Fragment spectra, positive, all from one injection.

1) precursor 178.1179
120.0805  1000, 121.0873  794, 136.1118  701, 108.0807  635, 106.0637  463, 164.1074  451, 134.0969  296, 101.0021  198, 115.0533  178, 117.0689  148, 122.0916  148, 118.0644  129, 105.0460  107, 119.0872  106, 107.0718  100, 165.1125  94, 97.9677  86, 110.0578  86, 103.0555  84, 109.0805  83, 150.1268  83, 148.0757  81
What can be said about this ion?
Not annotated. RT 437 s.

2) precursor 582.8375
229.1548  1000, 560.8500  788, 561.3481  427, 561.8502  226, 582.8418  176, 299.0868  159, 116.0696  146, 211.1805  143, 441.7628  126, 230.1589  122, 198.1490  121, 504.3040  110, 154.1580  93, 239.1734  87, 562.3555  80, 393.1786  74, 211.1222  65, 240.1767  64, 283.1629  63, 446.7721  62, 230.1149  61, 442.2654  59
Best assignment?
Fragments with one fitting formula: 154.1580 C10H20N+, 116.0696 C5H10NO2+. RT 454 s.

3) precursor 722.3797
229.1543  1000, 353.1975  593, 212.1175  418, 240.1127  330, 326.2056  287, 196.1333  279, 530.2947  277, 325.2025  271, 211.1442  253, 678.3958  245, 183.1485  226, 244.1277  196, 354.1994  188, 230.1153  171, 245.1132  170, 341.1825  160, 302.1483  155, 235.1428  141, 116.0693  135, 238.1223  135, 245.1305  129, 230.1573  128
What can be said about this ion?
Losses from the precursor: CO2 to 678.3958. Fragments with one fitting formula: 116.0693 C5H10NO2+. RT 438 s.

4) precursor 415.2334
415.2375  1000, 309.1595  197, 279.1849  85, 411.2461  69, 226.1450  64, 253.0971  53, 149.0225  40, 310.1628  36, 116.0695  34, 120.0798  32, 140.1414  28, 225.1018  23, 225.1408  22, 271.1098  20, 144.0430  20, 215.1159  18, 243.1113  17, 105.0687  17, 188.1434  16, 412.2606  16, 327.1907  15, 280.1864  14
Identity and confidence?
Fragments with one fitting formula: 140.1414 C9H18N+, 116.0695 C5H10NO2+. RT 462 s.

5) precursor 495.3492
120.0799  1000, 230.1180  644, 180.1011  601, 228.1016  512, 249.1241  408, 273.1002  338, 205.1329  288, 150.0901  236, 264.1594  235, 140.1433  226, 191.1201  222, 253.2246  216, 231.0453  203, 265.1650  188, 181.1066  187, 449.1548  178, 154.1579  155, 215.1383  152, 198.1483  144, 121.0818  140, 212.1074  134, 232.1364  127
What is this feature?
Fragments with one fitting formula: 154.1579 C10H20N+, 140.1433 C9H18N+. RT 449 s.

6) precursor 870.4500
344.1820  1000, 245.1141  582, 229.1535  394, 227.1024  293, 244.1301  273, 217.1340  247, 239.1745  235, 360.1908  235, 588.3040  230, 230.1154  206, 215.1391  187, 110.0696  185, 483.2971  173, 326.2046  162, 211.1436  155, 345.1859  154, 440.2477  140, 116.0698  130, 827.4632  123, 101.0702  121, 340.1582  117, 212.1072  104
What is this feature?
Fragments with one fitting formula: 116.0698 C5H10NO2+, 101.0702 C4H9N2O+. RT 448 s.

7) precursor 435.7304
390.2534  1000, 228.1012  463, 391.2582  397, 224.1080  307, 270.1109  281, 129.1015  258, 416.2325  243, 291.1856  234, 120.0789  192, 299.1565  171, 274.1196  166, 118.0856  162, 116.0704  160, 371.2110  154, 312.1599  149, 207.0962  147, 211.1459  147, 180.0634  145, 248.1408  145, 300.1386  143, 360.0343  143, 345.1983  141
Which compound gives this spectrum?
Fragments with one fitting formula: 118.0856 C5H12NO2+, 116.0704 C5H10NO2+. RT 449 s.

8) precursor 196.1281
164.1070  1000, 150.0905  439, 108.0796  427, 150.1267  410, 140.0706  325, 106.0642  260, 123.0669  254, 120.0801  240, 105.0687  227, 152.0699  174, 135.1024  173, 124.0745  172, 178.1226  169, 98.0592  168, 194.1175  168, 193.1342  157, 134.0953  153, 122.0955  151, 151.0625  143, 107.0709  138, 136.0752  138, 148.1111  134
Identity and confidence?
No annotation. RT 452 s.

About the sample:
Species: Photorhabdus or Xenorhabdus
Acquired on: impact
Study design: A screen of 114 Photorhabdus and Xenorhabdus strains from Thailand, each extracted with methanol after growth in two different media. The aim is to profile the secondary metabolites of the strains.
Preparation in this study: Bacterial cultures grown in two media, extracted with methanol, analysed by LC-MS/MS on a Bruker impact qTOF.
Method: Bruker impact qTOF LC-MS/MS
Material: bacterial culture extract
Extract: methanol
Data set: PhotoXeno Thai screen
Accession: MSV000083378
